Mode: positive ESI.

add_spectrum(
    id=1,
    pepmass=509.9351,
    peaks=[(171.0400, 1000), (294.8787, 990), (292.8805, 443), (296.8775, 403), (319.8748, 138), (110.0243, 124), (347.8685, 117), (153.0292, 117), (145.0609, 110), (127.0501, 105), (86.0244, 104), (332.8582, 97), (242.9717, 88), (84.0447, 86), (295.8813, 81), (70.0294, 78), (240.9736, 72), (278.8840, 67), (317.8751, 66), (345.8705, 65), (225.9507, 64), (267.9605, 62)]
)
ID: Reads as inorganic or metal-containing ion. Confidence 0.80. Observed at 8.0 min.

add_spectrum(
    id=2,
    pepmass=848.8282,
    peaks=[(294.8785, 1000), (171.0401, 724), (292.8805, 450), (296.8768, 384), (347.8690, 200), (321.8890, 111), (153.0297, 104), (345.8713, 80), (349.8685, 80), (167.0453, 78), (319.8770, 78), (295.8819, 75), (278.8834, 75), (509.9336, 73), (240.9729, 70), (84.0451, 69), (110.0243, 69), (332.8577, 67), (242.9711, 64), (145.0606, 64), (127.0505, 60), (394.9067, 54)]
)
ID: Low-mass fragments fit 110.0243 C5H4NO2+, 84.0451 C4H6NO+. No confident formula. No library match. Observed at 8.1 min.

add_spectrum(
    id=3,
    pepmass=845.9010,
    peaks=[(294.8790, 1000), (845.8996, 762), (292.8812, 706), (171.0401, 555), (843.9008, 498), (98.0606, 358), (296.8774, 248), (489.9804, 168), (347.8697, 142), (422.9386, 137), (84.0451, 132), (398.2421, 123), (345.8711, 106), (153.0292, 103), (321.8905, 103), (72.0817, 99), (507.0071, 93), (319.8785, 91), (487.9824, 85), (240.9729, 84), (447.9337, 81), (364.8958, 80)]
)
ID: Low-mass fragments fit 84.0451 C4H6NO+, 72.0817 C4H10N+. No confident formula. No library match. Observed at 8.2 min.

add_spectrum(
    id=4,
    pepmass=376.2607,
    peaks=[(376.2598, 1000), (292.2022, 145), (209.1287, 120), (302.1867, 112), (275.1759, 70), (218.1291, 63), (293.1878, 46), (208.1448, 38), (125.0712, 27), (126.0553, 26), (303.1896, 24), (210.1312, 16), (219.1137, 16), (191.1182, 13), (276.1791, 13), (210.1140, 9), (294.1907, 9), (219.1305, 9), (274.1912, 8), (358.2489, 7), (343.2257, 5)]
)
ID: Likely CC(C)(C)C(=O)Nc1cc(NC(=O)C(C)(C)C)cc(NC(=O)C(C)(C)C)c1 (C21H33N3O3, [M+H]+). Likely class: Benzene and substituted derivatives. Confidence 0.71. Observed at 8.2 min.
Fragment ions: 125.0712 C6H9N2O+; 126.0553 C6H8NO2+; 191.1182 C11H15N2O+; 208.1448 C11H18N3O+; 209.1287 C11H17N2O2+; 210.1140 C11H16NO3+; 218.1291 C12H16N3O+; 219.1137 C12H15N2O2+; 274.1912 C16H24N3O+; 275.1759 C16H23N2O2+ (piece *c1cc(NC(=O)C(C)(C)C)cc(NC(=O)C(C)(C)C)c1); 292.2022 C16H26N3O2+ (piece *Nc1cc(NC(=O)C(C)(C)C)cc(NC(=O)C(C)(C)C)c1); 302.1867 C17H24N3O2+ (loss of C4H10O); 358.2489 C21H32N3O2+ (loss of H2O); 376.2598 precursor
Possible structures for C21H33N3O3 [M+H]+ (probability): 0.71 CC(C)(C)C(=O)Nc1cc(NC(=O)C(C)(C)C)cc(NC(=O)C(C)(C)C)c1; 0.29 other

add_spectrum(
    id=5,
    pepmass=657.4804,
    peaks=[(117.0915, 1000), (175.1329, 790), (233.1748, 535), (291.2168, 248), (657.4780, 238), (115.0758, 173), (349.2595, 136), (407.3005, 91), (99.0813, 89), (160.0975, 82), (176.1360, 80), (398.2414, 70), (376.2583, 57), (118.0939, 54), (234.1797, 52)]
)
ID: Likely PPG (11), CC(O)COC(C)COC(C)COC(C)COC(C)COC(C)COC(C)COC(C)COC(C)COC(C)COC(C)CO (C33H68O12, [M+H]+). Confidence 0.81. Observed at 8.3 min.
Fragment ions: 99.0813 C6H11O+; 115.0758 C6H11O2+; 117.0915 C6H13O2+; 175.1329 C9H19O3+; 233.1748 C12H25O4+; 291.2168 C15H31O5+; 349.2595 C18H37O6+; 407.3005 C21H43O7+; 657.4780 precursor
Possible structures for C33H68O12 [M+H]+ (probability): 0.81 PPG (11), CC(O)COC(C)COC(C)COC(C)COC(C)COC(C)COC(C)COC(C)COC(C)COC(C)COC(C)CO; 0.19 other

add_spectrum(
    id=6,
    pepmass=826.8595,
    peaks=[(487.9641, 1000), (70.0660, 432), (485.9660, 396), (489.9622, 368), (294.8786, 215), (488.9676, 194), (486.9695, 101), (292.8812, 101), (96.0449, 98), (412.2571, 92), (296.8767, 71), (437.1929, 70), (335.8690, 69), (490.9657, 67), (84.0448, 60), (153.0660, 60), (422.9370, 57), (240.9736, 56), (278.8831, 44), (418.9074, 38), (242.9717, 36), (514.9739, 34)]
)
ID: Low-mass fragments fit 84.0448 C4H6NO+, 70.0660 C4H8N+. Commonly read as 70.0660 (proline immonium), though other structures fit. No confident formula. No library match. Observed at 8.6 min.

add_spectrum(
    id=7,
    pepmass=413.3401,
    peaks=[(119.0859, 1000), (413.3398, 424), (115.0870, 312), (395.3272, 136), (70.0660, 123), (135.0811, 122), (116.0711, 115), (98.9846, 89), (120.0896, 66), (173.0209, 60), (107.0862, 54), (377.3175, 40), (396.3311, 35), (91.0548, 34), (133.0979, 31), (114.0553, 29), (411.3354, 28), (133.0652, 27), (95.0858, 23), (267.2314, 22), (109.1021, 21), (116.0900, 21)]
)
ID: Mass differences fit H2O to 395.3272. Candidate ion formulas, none certain: C23H45N2O4+ 0.58. If right, neutral C23H44N2O4, [M+H]+. Assuming C23H45N2O4+: assigned ions: 395.3272 C23H43N2O3+, 377.3175 C23H41N2O2+, 135.0811 C9H11O+, 119.0859 C9H11+, 116.0711 C5H10NO2+, 115.0870 C5H11N2O+, 107.0862 C8H11+, 70.0660 C4H8N+. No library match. Observed at 8.8 min.

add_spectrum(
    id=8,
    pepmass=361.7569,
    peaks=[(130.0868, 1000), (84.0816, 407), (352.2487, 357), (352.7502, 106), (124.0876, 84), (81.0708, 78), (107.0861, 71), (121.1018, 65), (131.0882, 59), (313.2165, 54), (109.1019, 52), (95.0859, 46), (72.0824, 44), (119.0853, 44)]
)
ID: Low-mass fragments fit 121.1018 C9H13+, 109.1019 C8H13+, 107.0861 C8H11+, 84.0816 C5H10N+, 81.0708 C6H9+. Commonly read as 84.0816 (lysine or pipecolate immonium), though other structures fit. No confident formula. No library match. Observed at 8.8 min.

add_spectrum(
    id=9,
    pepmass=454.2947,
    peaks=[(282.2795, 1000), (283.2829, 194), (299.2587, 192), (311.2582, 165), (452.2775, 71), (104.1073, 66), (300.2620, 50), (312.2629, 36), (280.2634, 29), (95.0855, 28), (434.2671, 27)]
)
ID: Tentatively GPNAE 16:0, CCCCCCCCCCCCCCCC(=O)NCCOP(=O)(O)OCC(O)CO or a related isomer (C21H44NO7P, [M+H]+). A better scan would help confirm this. Confidence 0.60. Observed at 8.9 min.
Fragment ions: 104.1073 C5H14NO+; 282.2795 C18H36NO+; 299.2587 C18H35O3+; 311.2582 C19H35O3+
Possible structures for C21H44NO7P [M+H]+ (probability): 0.28 GPNAE 16:0, CCCCCCCCCCCCCCCC(=O)NCCOP(=O)(O)OCC(O)CO; 0.08 CCCCCCCCCCCCCCCC(=O)C(CN)OP(=O)(O)OCC(O)CO; 0.07 CCC(C)CCCCCCCCCCC(=O)OCC(O)COP(=O)(O)OCCNC; 0.57 other

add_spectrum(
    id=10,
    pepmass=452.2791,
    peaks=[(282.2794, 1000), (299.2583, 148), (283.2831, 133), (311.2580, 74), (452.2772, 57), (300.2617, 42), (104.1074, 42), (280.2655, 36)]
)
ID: A weak lead: LPE 16:1, C21H42NO7P, [M+H]+. A better scan would help confirm this. Confidence 0.52. Observed at 8.9 min.
Fragment ions: 104.1074 C5H14NO+; 282.2794 C18H36NO+; 299.2583 C18H35O3+; 311.2580 C19H35O3+; 452.2772 precursor

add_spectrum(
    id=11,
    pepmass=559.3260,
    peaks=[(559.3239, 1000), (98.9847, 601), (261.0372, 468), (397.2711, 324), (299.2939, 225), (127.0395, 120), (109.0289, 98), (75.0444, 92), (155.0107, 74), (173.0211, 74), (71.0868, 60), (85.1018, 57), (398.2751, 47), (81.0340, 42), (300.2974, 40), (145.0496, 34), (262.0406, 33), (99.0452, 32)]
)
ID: Mass differences fit C6H10O5 to 397.2711. Low-mass fragments fit 85.1018 C6H13+, 75.0444 C3H7O2+, 71.0868 C5H11+. Candidate ion formulas, none certain: C30H48NaO8+ 0.22; C25H52O11P+ 0.17. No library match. Observed at 9.0 min.

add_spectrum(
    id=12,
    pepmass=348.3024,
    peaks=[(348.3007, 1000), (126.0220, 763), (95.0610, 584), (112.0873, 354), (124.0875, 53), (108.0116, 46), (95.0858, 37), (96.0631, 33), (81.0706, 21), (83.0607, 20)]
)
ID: The ion is C21H38N3O+. Confidence 1.00. Observed at 9.0 min.
Fragment ions: 95.0610 C5H7N2+; 95.0858 C7H11+; 112.0873 C5H10N3+; 124.0875 C6H10N3+; 348.3007 precursor

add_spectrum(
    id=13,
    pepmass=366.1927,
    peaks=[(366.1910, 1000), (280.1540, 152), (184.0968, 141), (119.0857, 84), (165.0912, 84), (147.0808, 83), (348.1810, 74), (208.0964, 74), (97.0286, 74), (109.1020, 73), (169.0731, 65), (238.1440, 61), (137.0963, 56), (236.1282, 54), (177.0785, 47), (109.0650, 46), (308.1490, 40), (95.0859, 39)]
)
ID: Ion C19H28NO6+, likely [M+H]+ of C19H27NO6; structure open. Confidence 0.78. Observed at 9.0 min.
Fragment ions: 95.0859 C7H11+; 97.0286 C5H5O2+; 109.0650 C7H9O+; 109.1020 C8H13+; 119.0857 C9H11+; 137.0963 C9H13O+; 147.0808 C10H11O+; 165.0912 C10H13O2+; 184.0968 C9H14NO3+; 208.0964 C11H14NO3+; 236.1282 C13H18NO3+; 238.1440 C13H20NO3+; 280.1540 C15H22NO4+ (loss of C4H6O2); 308.1490 C16H22NO5+ (loss of C3H6O); 348.1810 C19H26NO5+ (loss of H2O); 366.1910 precursor

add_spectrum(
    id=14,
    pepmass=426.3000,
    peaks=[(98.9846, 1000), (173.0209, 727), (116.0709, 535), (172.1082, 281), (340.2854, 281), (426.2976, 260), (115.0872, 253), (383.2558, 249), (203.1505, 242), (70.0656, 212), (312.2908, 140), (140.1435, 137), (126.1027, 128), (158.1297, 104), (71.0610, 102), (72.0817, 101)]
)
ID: Probably LPE O-15:0, C20H44NO6P, as [M+H]+. A better scan would help confirm this. Confidence 0.75. Observed at 9.2 min.
Fragment ions: 70.0656 C4H8N+; 72.0817 C4H10N+; 98.9846 H4O4P+; 116.0709 C5H10NO2+; 140.1435 C9H18N+; 173.0209 C3H10O6P+; 312.2908 C19H38NO2+; 340.2854 C20H38NO3+ (loss of H7O3P); 383.2558 C18H40O6P+ (loss of C2H5N); 426.2976 precursor

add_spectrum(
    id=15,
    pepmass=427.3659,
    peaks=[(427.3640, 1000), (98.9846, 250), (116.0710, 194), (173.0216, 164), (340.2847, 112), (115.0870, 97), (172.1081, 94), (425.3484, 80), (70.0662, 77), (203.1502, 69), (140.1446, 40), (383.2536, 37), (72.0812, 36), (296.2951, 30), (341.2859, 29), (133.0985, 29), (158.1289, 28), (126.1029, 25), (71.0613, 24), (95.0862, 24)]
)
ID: Ion C23H47N4O3+, likely [M+H]+ of C23H46N4O3; structure open. A better scan would help confirm this. Confidence 0.73. Observed at 9.3 min.
Fragment ions: 70.0662 C4H8N+; 71.0613 C3H7N2+; 72.0812 C4H10N+; 95.0862 C7H11+; 115.0870 C5H11N2O+; 116.0710 C5H10NO2+; 126.1029 C6H12N3+; 133.0985 C5H13N2O2+; 140.1446 C9H18N+; 158.1289 C7H16N3O+; 172.1081 C7H14N3O2+; 203.1502 C8H19N4O2+; 296.2951 C19H38NO+; 340.2847 C20H38NO3+ (loss of C3H9N3); 427.3640 precursor
Possible structures for C23H46N4O3 [M+H]+ (probability): 0.14 CCCCCCCCCCCCCCCC(=O)NC(CCCCN=C(N)N)C(=O)O (in silico); 0.05 CCCCCCCCCCCCCCCC(=O)N(C)C(CCCN=C(N)N)C(=O)O; 0.04 CCCCCCCCCCCCCCCC(=O)NC(CCCN=C(N)N)C(=O)OC; 0.77 other

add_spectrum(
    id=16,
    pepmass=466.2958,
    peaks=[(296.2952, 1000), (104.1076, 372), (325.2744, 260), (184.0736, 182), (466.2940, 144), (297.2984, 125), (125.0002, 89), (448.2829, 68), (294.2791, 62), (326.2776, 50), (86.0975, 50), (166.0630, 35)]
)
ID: The ion is C22H45NO7P+. Likely class: Glycerophospholipids. A better scan would help confirm this. Confidence 0.93. Observed at 9.3 min.
Fragment ions: 86.0975 C5H12N+; 104.1076 C5H14NO+; 125.0002 C2H6O4P+; 184.0736 C5H15NO4P+; 294.2791 C19H36NO+; 296.2952 C19H38NO+; 325.2744 C20H37O3+; 448.2829 C22H43NO6P+ (loss of H2O); 466.2940 precursor

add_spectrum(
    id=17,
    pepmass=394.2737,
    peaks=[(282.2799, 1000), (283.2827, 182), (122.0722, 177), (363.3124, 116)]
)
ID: Ion C19H41NO5P+, likely [M+H]+ of C19H40NO5P; structure open. Confidence 0.71. Observed at 9.6 min.
Fragment ions: 282.2799 C18H36NO+
Possible structures for C19H40NO5P [M+H]+ (probability): 0.40 2-(hexadecanoylamino)ethyl methyl hydrogen phosphate, CCCCCCCCCCCCCCCC(=O)NCCOP(=O)(O)OC; 0.60 other

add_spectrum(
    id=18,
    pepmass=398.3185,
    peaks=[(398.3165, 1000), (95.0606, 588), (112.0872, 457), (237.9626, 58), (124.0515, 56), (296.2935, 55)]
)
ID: Ion C25H40N3O+, likely [M+H]+ of C25H39N3O; structure open. A better scan would help confirm this. Confidence 0.79. Observed at 9.7 min.
Fragment ions: 95.0606 C5H7N2+; 112.0872 C5H10N3+; 124.0515 C5H6N3O+; 398.3165 precursor

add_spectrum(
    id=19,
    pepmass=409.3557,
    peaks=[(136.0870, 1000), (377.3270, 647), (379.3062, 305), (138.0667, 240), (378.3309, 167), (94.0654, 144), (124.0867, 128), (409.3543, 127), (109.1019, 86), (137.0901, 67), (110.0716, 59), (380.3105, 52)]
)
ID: Best ion formula, uncertain: C23H45N4O2+. Confidence 0.53. Observed at 9.8 min.
Fragment ions: 94.0654 C6H8N+; 109.1019 C8H13+; 110.0716 C5H8N3+; 124.0867 C6H10N3+; 136.0870 C7H10N3+; 138.0667 C6H8N3O+; 377.3270 C22H41N4O+ (loss of CH4O); 379.3062 C21H39N4O2+ (loss of C2H6); 409.3543 precursor

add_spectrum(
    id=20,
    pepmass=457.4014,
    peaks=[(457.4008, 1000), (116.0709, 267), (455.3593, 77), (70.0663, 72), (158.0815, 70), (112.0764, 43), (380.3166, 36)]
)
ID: Low-mass fragments fit 116.0709 C5H10NO2+, 70.0663 C4H8N+. Commonly read as 70.0663 (proline immonium), though other structures fit. Candidate ion formulas, none certain: C26H53N2O4+ 0.39. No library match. Observed at 9.9 min.

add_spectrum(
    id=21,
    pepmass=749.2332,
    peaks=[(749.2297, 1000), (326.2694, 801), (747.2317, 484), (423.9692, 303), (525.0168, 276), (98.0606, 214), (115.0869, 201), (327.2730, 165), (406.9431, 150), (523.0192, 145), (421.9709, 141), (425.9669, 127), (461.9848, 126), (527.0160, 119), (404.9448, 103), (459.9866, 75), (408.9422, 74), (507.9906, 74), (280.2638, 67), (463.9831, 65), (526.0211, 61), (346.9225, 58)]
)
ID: Low-mass fragments fit 115.0869 C5H11N2O+. No confident formula. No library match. Observed at 10.0 min.

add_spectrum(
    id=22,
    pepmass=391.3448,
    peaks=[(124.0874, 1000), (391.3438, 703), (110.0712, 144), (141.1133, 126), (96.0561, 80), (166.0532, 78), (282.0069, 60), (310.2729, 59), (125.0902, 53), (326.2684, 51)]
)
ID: Best ion formula, uncertain: C23H43N4O+. Confidence 0.65. Observed at 10.3 min.
Fragment ions: 96.0561 C4H6N3+; 110.0712 C5H8N3+; 124.0874 C6H10N3+; 141.1133 C6H13N4+; 391.3438 precursor
Possible structures for C23H42N4O [M+H]+ (probability): 0.14 CCCCCCC=CCCCCCCCCC(=O)NCCCc1cnc(N)[nH]1 (in silico); 0.86 other

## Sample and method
Organism: Verongula (sponge)
Preparation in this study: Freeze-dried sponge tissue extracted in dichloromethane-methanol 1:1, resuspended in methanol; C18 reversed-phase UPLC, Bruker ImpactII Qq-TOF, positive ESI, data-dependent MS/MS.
Extract: dichloromethane-methanol (1:1)
Method: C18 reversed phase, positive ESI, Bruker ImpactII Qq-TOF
Material: frozen sponge tissue
Title: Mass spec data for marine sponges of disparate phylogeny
